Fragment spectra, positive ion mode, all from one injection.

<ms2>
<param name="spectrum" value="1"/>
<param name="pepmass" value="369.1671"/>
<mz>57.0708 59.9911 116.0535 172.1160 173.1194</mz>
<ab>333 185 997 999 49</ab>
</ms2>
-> Tentative formulas, best first: C18H29N2O2S2+ 0.62. If right, neutral C18H28N2O2S2, [M+H]+. Assuming C18H29N2O2S2+: main product ions: 172.1160 C9H18NS+, 116.0535 C5H10NS+, 59.9911 CH2NS+, 57.0708 C4H9+. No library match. RT 28.1 min.

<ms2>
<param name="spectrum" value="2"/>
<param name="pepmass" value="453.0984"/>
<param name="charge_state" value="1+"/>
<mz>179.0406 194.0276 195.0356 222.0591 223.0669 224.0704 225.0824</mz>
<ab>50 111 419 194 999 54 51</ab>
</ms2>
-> Reads as siloxane background ion. Confidence 0.95. RT 28.5 min.

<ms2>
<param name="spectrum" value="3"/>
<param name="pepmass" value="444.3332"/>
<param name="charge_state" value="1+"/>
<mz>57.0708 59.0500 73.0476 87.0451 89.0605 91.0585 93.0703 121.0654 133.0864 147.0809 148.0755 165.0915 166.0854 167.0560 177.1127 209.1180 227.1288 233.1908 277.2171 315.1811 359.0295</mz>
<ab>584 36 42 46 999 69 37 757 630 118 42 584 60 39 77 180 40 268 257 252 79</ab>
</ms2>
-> Tentatively CC(C)(C)CC(C)(C)c1ccc(OCCOCCOCCOCCOCCO)cc1 or a related isomer (C24H42O6, [M+NH4]+). Class: Benzene and substituted derivatives. Confidence 0.52. RT 27.6 min.
Fragment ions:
  57.0708 C4H9+
  87.0451 C4H7O2+
  121.0654 C8H9O+
  147.0809 C10H11O+
  165.0915 C10H13O2+
  209.1180 C12H17O3+
  233.1908 C16H25O+
  315.1811 C16H27O6+
Ranked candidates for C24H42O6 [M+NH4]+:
  CC(C)(C)CC(C)(C)c1ccc(OCCOCCOCCOCCOCCO)cc1, p=44%
  not listed, p=56%

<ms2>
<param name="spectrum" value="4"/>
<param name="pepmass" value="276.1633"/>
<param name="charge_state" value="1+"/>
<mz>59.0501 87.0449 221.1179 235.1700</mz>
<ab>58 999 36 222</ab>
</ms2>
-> Tentative formulas, best first: C13H26NO3S+ 0.63. If right, neutral C13H25NO3S, [M+H]+. Assuming C13H26NO3S+: fragment formulas: 87.0449 C4H7O2+, 59.0501 C3H7O+. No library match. RT 28.2 min.

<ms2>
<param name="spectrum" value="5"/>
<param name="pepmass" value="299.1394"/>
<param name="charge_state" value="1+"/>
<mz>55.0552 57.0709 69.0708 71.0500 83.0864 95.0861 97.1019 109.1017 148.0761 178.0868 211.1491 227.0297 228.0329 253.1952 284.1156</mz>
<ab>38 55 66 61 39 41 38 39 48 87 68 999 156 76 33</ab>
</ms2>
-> The ion is C17H19N2O3+. A better scan would help confirm this. RT 27.0 min.

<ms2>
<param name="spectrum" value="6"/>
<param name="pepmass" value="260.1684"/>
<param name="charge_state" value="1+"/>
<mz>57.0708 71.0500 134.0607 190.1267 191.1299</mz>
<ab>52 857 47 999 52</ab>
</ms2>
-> Tentative formulas, best first: C13H26NO2S+ 0.89. If right, neutral C13H25NO2S, [M+H]+. Assuming C13H26NO2S+: fragments: 190.1267 C9H20NOS+, 71.0500 C4H7O+, 57.0708 C4H9+. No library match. RT 27.0 min.

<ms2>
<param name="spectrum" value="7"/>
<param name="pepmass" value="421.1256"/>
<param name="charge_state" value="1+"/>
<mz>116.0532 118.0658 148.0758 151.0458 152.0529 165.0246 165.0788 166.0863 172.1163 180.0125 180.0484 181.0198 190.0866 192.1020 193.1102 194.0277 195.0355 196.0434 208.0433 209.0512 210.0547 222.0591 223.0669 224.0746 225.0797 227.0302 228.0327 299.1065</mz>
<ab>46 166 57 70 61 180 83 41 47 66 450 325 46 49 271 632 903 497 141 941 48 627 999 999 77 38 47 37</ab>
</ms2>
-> Best ion formula, uncertain: C20H25N2O4S2+. Confidence 0.58. RT 27.3 min.
Fragment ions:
  116.0532 C5H10NS+
  118.0658 C8H8N+
  148.0758 C9H10NO+
  152.0529 C8H10NS+
  165.0246 C8H7NOS+•
  172.1163 C9H18NS+
  180.0125 C8H6NO2S+
  180.0484 C9H10NOS+
  181.0198 C8H7NO2S+•
  190.0866 C11H12NO2+
  194.0277 C9H8NO2S+
  195.0355 C9H9NO2S+•
  196.0434 C9H10NO2S+
  208.0433 C10H10NO2S+
  209.0512 C10H11NO2S+•
  222.0591 C11H12NO2S+
  223.0669 C11H13NO2S+•
  224.0746 C11H14NO2S+

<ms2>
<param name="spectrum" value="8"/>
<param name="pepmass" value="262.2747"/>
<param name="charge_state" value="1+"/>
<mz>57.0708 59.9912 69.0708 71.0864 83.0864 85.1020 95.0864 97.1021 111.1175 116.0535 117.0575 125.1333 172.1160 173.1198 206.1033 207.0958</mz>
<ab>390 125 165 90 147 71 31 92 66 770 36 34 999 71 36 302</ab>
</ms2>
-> Small ions: 57.0708 C4H9+. Formula: undetermined. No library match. RT 28.8 min.

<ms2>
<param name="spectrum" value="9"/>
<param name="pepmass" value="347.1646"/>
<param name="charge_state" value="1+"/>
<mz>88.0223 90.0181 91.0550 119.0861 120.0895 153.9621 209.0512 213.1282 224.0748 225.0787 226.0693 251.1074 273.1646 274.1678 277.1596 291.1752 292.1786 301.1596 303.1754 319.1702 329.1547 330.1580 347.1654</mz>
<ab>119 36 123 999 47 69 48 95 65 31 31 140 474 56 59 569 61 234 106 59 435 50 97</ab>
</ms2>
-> Likely formula C23H22O3 ([M+H]+, ion C23H23O3+). Confidence 0.77. RT 26.3 min.
Fragment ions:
  91.0550 C7H7+
  119.0861 C9H11+
  213.1282 C15H17O+
  251.1074 C17H15O2+ (C6H8O lost)
  273.1646 C21H21+ (C2H2O3 lost)
  277.1596 C20H21O+ (C3H2O2 lost)
  291.1752 C21H23O+ (C2O2 lost)
  301.1596 C22H21O+ (CH2O2 lost)
  303.1754 C22H23O+ (CO2 lost)
  319.1702 C22H23O2+ (CO lost)
  329.1547 C23H21O2+ (H2O lost)
  347.1654 C23H23O3+ (precursor)

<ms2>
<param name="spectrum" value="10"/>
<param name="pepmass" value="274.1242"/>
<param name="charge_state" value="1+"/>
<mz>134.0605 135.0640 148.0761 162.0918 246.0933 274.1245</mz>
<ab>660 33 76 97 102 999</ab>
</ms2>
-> Losses from the precursor: C2H4 to 246.0933. Tentative formulas, best first: C19H16NO+ 0.45; C16H17FNO2+ 0.29. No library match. RT 27.1 min.

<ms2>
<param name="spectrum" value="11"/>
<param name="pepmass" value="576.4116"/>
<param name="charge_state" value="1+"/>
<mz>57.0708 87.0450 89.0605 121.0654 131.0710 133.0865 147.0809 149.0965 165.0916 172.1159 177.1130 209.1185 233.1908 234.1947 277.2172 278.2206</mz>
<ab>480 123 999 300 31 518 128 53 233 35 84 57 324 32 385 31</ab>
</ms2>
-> Tentatively Anapoe-X-114, CC(C)(C)CC(C)(C)c1ccc(OCCOCCOCCOCCOCCOCCOCCOCCO)cc1 or a related isomer (C30H54O9, [M+NH4]+). Confidence 0.52. RT 27.3 min.
Fragment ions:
  57.0708 C4H9+
  87.0450 C4H7O2+
  89.0605 C4H9O2+
  121.0654 C8H9O+
  133.0865 C6H13O3+
  147.0809 C10H11O+
  149.0965 C10H13O+
  165.0916 C10H13O2+
  177.1130 C8H17O4+
  209.1185 C12H17O3+
  233.1908 C16H25O+
  277.2172 C18H29O2+
Ranked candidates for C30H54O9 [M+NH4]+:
  Anapoe-X-114, CC(C)(C)CC(C)(C)c1ccc(OCCOCCOCCOCCOCCOCCOCCOCCO)cc1, p=33%
  CCCCCCCCc1ccc(OCCOCCOCCOCCOCCOCCOCCOCCO)cc1, p=11%
  not listed, p=56%

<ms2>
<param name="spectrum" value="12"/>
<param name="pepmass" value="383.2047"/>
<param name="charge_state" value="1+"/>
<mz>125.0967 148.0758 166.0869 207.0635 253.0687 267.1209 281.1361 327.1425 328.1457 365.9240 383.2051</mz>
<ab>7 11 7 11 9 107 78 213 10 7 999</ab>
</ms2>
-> Tentatively Tributyl citrate, CCCCOC(=O)CC(O)(CC(=O)OCCCC)C(=O)OCCCC (C18H32O7, [M+Na]+). Class: Carboxylic acids and derivatives. Confidence 0.58. RT 28.9 min.
Fragment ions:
  207.0635 C9H12NaO4+
  267.1209 C12H20NaO5+
  327.1425 C14H24NaO7+ (C4H8 lost)
  383.2051 C18H32NaO7+ (precursor)
Ranked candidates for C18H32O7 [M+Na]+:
  Tributyl citrate, CCCCOC(=O)CC(O)(CC(=O)OCCCC)C(=O)OCCCC, p=58%
  tris(2-methylpropyl) 2-hydroxypropane-1,2,3-tricarboxylate, CC(C)COC(=O)CC(O)(CC(=O)OCC(C)C)C(=O)OCC(C)C, p=6%
  not listed, p=36%

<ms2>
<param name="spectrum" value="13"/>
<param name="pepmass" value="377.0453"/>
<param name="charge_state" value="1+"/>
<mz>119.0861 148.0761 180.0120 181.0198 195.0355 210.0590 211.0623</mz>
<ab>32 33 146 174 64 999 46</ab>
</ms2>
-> Best ion formula, uncertain: C17H17N2O2S3+. This ion alone may not settle the call. Confidence 0.51. RT 27.5 min.
Fragment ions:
  180.0120 C8H6NO2S+
  181.0198 C8H7NO2S+•
  210.0590 C10H12NO2S+

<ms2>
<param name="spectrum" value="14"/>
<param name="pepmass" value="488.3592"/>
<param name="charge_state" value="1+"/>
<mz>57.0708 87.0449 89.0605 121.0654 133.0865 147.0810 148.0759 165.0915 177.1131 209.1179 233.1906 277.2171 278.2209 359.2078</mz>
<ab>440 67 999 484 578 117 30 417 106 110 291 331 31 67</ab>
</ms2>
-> Tentatively CC(C)(C)CC(C)(C)c1ccc(OCCOCCOCCOCCOCCOCCO)cc1 or a related isomer (C26H46O7, [M+NH4]+). Confidence 0.52. RT 27.5 min.
Fragment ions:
  57.0708 C4H9+
  87.0449 C4H7O2+
  121.0654 C8H9O+
  147.0810 C10H11O+
  165.0915 C10H13O2+
  209.1179 C12H17O3+
  233.1906 C16H25O+
  359.2078 C18H31O7+
Ranked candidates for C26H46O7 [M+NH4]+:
  CC(C)(C)CC(C)(C)c1ccc(OCCOCCOCCOCCOCCOCCO)cc1, p=45%
  not listed, p=55%

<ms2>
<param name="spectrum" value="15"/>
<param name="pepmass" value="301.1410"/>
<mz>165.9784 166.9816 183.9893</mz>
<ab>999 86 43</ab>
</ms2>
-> The ion is C16H22NaO4+. This ion alone may not settle the call. RT 29.2 min.

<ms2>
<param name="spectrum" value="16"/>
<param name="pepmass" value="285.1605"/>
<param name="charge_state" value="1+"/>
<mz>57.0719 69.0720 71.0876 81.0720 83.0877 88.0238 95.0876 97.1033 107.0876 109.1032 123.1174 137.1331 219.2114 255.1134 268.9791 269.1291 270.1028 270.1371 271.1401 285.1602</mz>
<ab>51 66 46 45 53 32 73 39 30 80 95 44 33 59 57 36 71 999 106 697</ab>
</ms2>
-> Best ion formula, uncertain: C17H21N2O2+. The call may need more than this one scan. Confidence 0.63. RT 27.7 min.
Fragment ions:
  123.1174 C9H15+
  137.1331 C10H17+
  255.1134 C15H15N2O2+ (C2H6 lost)
  270.1371 C16H18N2O2+•
  285.1602 C17H21N2O2+ (precursor)

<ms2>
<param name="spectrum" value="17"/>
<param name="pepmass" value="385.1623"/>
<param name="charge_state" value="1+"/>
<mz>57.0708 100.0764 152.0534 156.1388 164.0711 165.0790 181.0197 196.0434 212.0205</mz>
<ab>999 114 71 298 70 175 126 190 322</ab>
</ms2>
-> Best ion formula, uncertain: C18H29N2O3S2+. Confidence 0.68. RT 27.8 min.
Fragment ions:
  57.0708 C4H9+
  100.0764 C5H10NO+
  152.0534 C8H10NS+
  156.1388 C9H18NO+
  164.0711 C9H10NO2+
  165.0790 C9H11NO2+•
  181.0197 C8H7NO2S+•
  196.0434 C9H10NO2S+
  212.0205 C9H10NOS2+

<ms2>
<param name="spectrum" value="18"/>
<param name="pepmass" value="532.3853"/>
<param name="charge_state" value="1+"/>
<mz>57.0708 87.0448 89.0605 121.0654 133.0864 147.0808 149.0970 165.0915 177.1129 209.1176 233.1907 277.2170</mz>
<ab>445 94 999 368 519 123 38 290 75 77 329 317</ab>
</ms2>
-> Tentatively CC(C)(C)CC(C)(C)c1ccc(OCCOCCOCCOCCOCCOCCOCCO)cc1 or a related isomer (C28H50O8, [M+NH4]+). Confidence 0.53. RT 27.5 min.
Fragment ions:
  57.0708 C4H9+
  87.0448 C4H7O2+
  121.0654 C8H9O+
  147.0808 C10H11O+
  165.0915 C10H13O2+
  209.1176 C12H17O3+
  233.1907 C16H25O+
  277.2170 C18H29O2+
Ranked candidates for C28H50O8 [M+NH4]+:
  CC(C)(C)CC(C)(C)c1ccc(OCCOCCOCCOCCOCCOCCOCCO)cc1, p=46%
  not listed, p=54%

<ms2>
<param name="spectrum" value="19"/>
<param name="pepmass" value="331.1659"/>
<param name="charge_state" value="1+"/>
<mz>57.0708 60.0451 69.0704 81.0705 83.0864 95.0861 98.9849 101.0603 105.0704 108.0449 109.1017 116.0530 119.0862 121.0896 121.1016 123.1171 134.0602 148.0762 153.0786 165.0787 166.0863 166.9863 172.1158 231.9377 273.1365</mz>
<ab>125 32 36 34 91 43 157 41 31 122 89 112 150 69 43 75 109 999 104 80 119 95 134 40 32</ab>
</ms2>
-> Best ion formula, uncertain: C18H23N2O4+. Confidence 0.63. RT 27.0 min.
Fragment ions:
  57.0708 C4H9+
  83.0864 C6H11+
  95.0861 C7H11+
  101.0603 C5H9O2+
  108.0449 C6H6NO+
  109.1017 C8H13+
  119.0862 C9H11+
  121.1016 C9H13+
  123.1171 C9H15+
  134.0602 C8H8NO+
  148.0762 C9H10NO+
  153.0786 C8H11NO2+•

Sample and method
Source given for the study: environmental samples
Sample: method: hydroxyl derivatization
Study: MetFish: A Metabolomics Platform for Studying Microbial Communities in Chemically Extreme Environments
